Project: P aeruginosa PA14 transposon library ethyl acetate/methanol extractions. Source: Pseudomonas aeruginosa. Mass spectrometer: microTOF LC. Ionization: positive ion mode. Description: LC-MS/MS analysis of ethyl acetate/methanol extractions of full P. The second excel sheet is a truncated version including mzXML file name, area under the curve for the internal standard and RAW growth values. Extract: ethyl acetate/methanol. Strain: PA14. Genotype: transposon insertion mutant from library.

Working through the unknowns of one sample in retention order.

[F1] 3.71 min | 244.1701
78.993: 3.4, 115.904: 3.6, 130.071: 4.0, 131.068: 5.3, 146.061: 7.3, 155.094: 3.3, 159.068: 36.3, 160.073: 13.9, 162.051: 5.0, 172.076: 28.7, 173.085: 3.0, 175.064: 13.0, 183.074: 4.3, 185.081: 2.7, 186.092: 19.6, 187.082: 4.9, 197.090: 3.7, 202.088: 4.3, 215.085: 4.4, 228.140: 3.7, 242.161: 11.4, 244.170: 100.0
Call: Ion C16H22NO+, likely [M+H]+ of C16H21NO; structure open. Confidence 0.89.
Chance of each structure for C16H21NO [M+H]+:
HHQ, CCCCCCCc1cc(=O)c2ccccc2[nH]1 0.10
2-(5-methylhexyl)-1H-quinolin-4-one, CC(C)CCCCc1cc(=O)c2ccccc2[nH]1 0.05
2-hexyl-3-methyl-1H-quinolin-4-one, CCCCCCc1[nH]c2ccccc2c(=O)c1C (in silico) 0.03
something else 0.82
Peak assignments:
146.061 C9H8NO+ loss of C7H14
172.076 C11H10NO+ loss of C5H12
186.092 C12H12NO+ loss of C4H10
228.140 C15H18NO+ loss of CH4
244.170 C16H22NO+ (precursor)

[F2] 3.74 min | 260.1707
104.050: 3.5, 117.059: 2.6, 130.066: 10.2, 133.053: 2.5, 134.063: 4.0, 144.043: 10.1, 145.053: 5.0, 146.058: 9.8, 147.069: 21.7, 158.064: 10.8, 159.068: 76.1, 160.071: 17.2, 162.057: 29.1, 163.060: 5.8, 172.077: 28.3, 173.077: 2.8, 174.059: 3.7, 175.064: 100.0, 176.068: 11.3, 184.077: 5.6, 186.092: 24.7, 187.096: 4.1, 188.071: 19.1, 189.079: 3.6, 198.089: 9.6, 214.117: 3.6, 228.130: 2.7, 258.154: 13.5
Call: Reads as calcium adduct ion (CaC15H26N+). Confidence 0.82.

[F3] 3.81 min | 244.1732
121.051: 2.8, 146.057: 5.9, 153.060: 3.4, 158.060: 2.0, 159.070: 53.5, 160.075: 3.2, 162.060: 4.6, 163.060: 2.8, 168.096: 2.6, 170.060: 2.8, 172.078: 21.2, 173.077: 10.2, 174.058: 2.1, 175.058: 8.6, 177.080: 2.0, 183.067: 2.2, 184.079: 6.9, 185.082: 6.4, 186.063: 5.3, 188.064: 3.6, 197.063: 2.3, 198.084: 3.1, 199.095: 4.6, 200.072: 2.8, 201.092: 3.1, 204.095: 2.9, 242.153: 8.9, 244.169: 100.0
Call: Ion C16H22NO+, likely [M+H]+ of C16H21NO; structure open.

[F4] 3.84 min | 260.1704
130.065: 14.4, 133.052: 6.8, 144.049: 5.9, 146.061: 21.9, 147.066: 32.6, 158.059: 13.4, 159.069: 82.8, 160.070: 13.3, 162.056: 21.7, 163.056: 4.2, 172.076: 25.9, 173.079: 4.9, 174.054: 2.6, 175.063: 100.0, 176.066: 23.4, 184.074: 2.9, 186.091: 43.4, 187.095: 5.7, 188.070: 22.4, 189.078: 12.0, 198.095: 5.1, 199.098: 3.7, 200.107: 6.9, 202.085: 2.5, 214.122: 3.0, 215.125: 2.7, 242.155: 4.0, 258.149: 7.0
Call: Reads as calcium adduct ion (CaC15H26N+). Confidence 0.82.

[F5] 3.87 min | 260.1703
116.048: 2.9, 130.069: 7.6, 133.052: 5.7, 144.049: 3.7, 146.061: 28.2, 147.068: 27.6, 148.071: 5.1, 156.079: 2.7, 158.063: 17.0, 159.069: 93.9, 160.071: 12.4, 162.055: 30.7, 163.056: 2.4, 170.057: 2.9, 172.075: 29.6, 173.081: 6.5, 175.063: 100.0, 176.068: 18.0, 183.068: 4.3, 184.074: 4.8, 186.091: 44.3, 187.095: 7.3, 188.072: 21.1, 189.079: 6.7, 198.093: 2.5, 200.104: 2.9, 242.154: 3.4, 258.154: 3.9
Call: Reads as calcium adduct ion (CaC15H26N+). Confidence 0.82.

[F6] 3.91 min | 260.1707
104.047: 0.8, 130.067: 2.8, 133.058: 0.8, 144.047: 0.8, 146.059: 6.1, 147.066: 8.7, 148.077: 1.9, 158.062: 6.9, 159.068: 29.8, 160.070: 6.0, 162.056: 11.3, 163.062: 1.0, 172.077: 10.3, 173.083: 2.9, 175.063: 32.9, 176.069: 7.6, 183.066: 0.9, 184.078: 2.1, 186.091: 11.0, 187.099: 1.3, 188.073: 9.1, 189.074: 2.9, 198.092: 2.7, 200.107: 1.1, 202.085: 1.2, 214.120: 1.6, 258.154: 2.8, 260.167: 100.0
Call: Reads as calcium adduct ion (CaC15H26N+). Confidence 0.82.

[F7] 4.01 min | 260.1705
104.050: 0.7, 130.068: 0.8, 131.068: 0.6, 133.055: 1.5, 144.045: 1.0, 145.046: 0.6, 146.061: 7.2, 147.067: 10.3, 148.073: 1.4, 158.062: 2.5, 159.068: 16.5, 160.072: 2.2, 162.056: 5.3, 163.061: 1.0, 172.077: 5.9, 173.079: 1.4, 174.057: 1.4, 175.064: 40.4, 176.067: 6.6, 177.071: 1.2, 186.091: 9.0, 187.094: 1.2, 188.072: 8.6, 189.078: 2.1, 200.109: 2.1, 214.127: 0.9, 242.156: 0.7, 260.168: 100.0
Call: Reads as calcium adduct ion (CaC15H26N+). Confidence 0.82.

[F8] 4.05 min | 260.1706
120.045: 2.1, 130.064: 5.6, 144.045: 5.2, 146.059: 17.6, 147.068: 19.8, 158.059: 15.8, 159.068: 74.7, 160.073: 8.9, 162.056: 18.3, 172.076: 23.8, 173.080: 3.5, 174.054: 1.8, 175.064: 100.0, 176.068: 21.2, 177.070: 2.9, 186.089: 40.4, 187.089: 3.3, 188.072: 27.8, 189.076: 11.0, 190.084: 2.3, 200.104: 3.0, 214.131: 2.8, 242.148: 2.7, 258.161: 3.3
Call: Reads as calcium adduct ion (CaC15H26N+). Confidence 0.82.

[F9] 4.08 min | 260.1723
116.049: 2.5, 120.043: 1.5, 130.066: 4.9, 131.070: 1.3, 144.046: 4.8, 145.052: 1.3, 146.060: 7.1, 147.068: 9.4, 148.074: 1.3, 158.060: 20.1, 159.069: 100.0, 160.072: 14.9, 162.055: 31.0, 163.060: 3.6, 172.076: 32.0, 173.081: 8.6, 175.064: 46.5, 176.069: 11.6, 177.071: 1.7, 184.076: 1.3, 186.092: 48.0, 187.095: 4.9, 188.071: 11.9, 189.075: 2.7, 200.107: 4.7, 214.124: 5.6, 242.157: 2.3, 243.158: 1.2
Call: Reads as calcium adduct ion (CaC15H26N+). Confidence 0.70.

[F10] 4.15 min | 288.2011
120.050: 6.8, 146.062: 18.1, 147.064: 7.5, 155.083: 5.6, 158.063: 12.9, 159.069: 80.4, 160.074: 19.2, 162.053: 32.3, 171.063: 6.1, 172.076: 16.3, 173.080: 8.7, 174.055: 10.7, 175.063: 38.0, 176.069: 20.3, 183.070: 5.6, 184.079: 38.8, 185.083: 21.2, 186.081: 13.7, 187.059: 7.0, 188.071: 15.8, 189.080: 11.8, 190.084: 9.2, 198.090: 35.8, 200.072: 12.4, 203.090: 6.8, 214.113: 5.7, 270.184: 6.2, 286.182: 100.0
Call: Ion formula probably C18H26NO2+. Confidence 0.71.
Peak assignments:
146.062 C9H8NO+
162.053 C9H8NO2+
172.076 C11H10NO+
174.055 C10H8NO2+
176.069 C10H10NO2+
188.071 C11H10NO2+
190.084 C11H12NO2+ loss of C7H14
270.184 C18H24NO+ loss of H2O

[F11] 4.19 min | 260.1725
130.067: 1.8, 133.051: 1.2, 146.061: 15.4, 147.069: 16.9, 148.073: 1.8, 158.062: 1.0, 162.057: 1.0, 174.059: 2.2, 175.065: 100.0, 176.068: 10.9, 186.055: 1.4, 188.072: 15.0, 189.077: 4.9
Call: Reads as calcium adduct ion (CaC15H26N+). A better scan would help confirm this. Confidence 0.64.

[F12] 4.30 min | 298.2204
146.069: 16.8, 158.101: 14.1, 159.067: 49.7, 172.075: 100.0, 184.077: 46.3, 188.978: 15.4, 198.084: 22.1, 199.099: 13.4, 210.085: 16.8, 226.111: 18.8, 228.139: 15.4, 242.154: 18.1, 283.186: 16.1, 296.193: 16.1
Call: Ion C20H28NO+, likely [M+H]+ of C20H27NO; structure open. A better scan would help confirm this. Confidence 0.73.
Chance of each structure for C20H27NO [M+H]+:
2-[(Z)-undec-4-enyl]-1H-quinolin-4-one, CCCCCCC=CCCCc1cc(=O)c2ccccc2[nH]1 0.11
something else 0.89
Peak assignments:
172.075 C11H10NO+
184.077 C12H10NO+
228.139 C15H18NO+ loss of C5H10
242.154 C16H20NO+ loss of C4H8

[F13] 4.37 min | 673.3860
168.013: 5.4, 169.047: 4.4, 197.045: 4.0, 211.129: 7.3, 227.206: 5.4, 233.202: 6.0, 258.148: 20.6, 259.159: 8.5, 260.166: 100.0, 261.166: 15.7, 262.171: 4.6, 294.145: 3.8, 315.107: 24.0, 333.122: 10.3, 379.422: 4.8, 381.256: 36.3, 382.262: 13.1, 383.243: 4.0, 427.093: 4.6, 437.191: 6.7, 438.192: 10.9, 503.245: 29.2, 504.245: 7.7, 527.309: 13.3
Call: Ion formula probably C32H58NaO13+. A better scan would help confirm this.

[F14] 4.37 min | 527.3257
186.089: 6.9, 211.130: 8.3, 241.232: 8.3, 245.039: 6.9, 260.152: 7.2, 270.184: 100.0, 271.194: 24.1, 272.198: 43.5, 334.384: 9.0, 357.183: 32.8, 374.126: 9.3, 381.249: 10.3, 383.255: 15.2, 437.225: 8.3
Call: [M+Na]+ of C26H48O9; probably Rha-C10-C10, CCCCCCCC(CC(=O)O)OC(=O)CC(CCCCCCC)OC1OC(C)C(O)C(O)C1O or a near isomer. Class: Fatty Acyls. A better scan would help confirm this. Confidence 0.71.
Chance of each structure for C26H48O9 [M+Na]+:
Rha-C10-C10, CCCCCCCC(CC(=O)O)OC(=O)CC(CCCCCCC)OC1OC(C)C(O)C(O)C1O 0.71
something else 0.29
Peak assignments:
211.130 C10H20NaO3+
381.249 C18H37O8+

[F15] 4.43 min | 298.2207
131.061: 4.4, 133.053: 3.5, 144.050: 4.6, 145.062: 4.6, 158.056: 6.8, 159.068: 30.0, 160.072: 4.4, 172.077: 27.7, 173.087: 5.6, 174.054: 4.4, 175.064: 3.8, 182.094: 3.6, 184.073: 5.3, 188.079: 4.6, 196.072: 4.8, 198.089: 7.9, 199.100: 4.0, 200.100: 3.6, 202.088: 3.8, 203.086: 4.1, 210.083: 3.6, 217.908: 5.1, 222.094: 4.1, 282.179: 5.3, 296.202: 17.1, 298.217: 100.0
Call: Ion formula C20H28NO+; adduct and structure open. A better scan would help confirm this.

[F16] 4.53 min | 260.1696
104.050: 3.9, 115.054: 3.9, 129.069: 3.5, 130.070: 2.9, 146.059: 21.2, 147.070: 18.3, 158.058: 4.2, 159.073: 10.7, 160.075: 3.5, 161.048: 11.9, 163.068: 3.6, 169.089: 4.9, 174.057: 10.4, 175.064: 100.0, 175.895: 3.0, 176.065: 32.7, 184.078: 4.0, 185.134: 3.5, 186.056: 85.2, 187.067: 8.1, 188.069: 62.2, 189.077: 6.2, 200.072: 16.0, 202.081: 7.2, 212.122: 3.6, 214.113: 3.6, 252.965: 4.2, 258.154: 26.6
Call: Reads as calcium adduct ion (CaC15H26N+). A better scan would help confirm this. Confidence 0.68.

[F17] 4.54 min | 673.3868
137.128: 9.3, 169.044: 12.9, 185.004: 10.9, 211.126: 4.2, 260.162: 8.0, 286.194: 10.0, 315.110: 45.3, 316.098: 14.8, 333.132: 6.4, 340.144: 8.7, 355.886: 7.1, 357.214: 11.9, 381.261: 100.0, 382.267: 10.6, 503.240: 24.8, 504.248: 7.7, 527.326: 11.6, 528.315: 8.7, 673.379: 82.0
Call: [M+Na]+ of C32H58O13; a weak lead is Rha-Rha-C10-C10, CCCCCCCC(CC(=O)O)OC(=O)CC(CCCCCCC)OC1OC(C)C(O)C(O)C1OC1OC(C)C(O)C(O)C1O or something close to it. Confidence 0.63.
Chance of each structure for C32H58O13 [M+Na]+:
Rha-Rha-C10-C10, CCCCCCCC(CC(=O)O)OC(=O)CC(CCCCCCC)OC1OC(C)C(O)C(O)C1OC1OC(C)C(O)C(O)C1O 0.63
CCCCCCCC(CC(=O)O)OC(=O)CC(CCCCCCC)OC1OC(C)C(O)C(OC2OC(C)C(O)C(O)C2O)C1O 0.06
CCCCCCCC(CC(=O)O)OC(=O)CC(CCCCCCC)OC1(OC2OC(C)C(O)C(O)C2O)COC(C)C(O)C1O 0.05
CCCCCC(C)C(CC(=O)O)OC(=O)CC(OC1OC(C)C(O)C(O)C1OC1OC(C)C(O)C(O)C1O)C(C)CCCCC 0.04
something else 0.22
Peak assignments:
185.004 C5H6NaO6+
315.110 C14H19O8+
357.214 C15H33O9+
503.240 C22H40NaO11+
527.326 C28H47O9+
673.379 C32H58NaO13+ (precursor)

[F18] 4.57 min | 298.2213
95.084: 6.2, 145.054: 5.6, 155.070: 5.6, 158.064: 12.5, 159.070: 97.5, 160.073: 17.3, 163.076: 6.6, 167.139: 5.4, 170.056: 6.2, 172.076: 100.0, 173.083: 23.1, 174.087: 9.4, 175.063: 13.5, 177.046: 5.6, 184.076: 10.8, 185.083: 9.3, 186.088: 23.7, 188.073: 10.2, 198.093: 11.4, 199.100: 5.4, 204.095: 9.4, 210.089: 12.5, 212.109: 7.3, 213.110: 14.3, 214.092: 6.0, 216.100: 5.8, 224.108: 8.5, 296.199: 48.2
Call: [M+H]+ of C20H27NO; a weak lead is CCCCCCCCC=CCc1cc(=O)c2ccccc2[nH]1 or something close to it. Class: Quinolines and derivatives. Confidence 0.64.
Chance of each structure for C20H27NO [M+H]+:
CCCCCCCCC=CCc1cc(=O)c2ccccc2[nH]1 0.50
2-[(E)-dec-1-enyl]-1-methylquinolin-4-one, CCCCCCCCC=Cc1cc(=O)c2ccccc2n1C 0.06
2-octyl-1-prop-1-enylquinolin-4-one, CC=Cn1c(CCCCCCCC)cc(=O)c2ccccc21 0.04
something else 0.40
Peak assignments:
95.084 C7H11+
172.076 C11H10NO+
184.076 C12H10NO+
198.093 C13H12NO+
212.109 C14H14NO+ loss of C6H14

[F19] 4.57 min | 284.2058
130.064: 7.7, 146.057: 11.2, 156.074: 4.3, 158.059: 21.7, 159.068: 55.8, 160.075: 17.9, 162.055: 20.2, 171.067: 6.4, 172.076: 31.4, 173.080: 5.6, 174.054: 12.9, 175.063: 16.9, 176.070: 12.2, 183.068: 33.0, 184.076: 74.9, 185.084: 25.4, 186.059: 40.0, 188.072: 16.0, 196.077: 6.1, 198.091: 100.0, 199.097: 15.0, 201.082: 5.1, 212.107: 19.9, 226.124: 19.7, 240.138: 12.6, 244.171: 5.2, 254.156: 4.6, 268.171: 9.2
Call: Reads as calcium adduct ion (CaC15H32O2+). A better scan would help confirm this. Confidence 0.77.
